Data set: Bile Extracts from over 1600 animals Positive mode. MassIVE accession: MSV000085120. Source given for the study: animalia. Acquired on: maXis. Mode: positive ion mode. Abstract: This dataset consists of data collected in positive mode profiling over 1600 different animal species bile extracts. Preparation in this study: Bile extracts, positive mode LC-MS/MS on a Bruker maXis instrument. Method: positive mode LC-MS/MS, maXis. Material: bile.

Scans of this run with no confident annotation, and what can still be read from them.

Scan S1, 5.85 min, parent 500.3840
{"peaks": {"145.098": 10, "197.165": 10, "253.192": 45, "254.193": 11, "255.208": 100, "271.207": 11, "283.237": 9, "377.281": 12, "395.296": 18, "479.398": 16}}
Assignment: Tentative formulas, best first: C30H50N3O3+ 0.12. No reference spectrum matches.

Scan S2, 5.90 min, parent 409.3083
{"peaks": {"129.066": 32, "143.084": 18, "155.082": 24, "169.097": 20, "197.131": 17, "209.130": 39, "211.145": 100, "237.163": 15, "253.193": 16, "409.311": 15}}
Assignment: Tentative composition C28H41O2+. This ion alone may not settle the call. Some main peaks are unassigned, so the spectrum may be mixed.

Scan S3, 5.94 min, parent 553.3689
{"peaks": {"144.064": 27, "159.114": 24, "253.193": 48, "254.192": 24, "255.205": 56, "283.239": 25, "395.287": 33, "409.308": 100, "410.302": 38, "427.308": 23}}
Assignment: Tentative composition C31H53O8+. A better scan would help confirm this. Some main peaks are unassigned, so the spectrum may be mixed.

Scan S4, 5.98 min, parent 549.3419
{"peaks": {"146.115": 13, "159.114": 14, "211.148": [23, "C16H19+"], "253.194": 100, "254.192": 22, "255.214": 14, "301.213": [11, "C20H29O2+"], "395.294": [95, "C27H39O2+"], "396.299": 21, "413.304": [11, "C27H41O3+"]}}
Assignment: Tentative composition C31H49O8+. (p = 0.65)

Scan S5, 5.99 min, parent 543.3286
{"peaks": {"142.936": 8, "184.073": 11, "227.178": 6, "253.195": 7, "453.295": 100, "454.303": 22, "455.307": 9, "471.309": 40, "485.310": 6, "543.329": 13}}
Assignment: Tentatively the lipid LPC 20:5 (C28H48NO7P, [M+H]+). What was isolated is the M+1 isotope of that ion. (p = 0.65)

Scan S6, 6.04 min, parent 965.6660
{"peaks": {"409.309": 16, "410.309": 11, "427.323": [18, "C28H43O3+"], "428.318": 10, "482.358": 23, "483.307": 13, "485.320": 69, "486.324": 27, "503.333": 100, "504.331": 36}}
Assignment: Tentative composition C56H94NaO11+. This ion alone may not settle the call. (p = 0.67)

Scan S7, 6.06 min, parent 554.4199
{"peaks": {"105.062": 17, "122.092": 15, "213.161": 25, "241.194": [14, "C18H25+"], "244.170": [17, "C16H22NO+"], "246.183": 100, "247.188": 19, "253.192": 17, "255.209": [28, "C19H27+"], "500.387": [37, "C35H50NO+"]}}
Assignment: Tentative composition C35H56NO4+. (p = 0.55)

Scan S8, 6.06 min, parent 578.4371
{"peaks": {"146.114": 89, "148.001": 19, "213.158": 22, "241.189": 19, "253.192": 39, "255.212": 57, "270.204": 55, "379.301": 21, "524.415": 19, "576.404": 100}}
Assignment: No confident formula. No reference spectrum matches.

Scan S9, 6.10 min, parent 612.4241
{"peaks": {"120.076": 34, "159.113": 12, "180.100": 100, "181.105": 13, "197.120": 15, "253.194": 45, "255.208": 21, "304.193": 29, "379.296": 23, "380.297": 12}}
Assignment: No confident formula. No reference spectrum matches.

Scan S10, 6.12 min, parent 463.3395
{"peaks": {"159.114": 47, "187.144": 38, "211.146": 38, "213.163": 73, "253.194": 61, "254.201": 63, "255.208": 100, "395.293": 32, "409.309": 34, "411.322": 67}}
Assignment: Tentative composition C28H47O5+. This ion alone may not settle the call. Some main peaks are unassigned, so the spectrum may be mixed.

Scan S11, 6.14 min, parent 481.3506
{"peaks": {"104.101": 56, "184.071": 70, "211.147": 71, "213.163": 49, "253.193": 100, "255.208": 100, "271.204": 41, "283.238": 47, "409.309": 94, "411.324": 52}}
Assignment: No confident formula. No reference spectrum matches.

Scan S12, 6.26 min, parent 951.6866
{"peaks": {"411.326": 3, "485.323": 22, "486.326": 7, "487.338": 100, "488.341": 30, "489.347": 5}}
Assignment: Tentative composition C56H96NaO10+. This ion alone may not settle the call. (p = 0.73)

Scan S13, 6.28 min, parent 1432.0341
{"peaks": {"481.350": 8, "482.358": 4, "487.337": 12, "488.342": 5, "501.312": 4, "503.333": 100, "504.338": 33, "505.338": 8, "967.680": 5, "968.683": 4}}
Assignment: Probably PE 34:2, C39H74NO8P, as [2M+H]+. This ion alone may not settle the call. (p = 0.87)

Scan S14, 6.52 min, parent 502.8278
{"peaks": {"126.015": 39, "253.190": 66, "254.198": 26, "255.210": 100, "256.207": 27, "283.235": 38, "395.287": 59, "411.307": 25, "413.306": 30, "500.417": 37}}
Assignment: No confident formula. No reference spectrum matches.

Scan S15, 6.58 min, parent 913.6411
{"peaks": {"253.192": 83, "255.210": 100, "271.201": [60, "C14H27N2O3+"], "393.278": 45, "394.310": 29, "395.290": 74, "411.286": 64, "413.301": 59, "429.289": 24, "431.312": 24}}
Assignment: Tentative composition C46H95N2O11P2+. This ion alone may not settle the call. (p = 0.54)
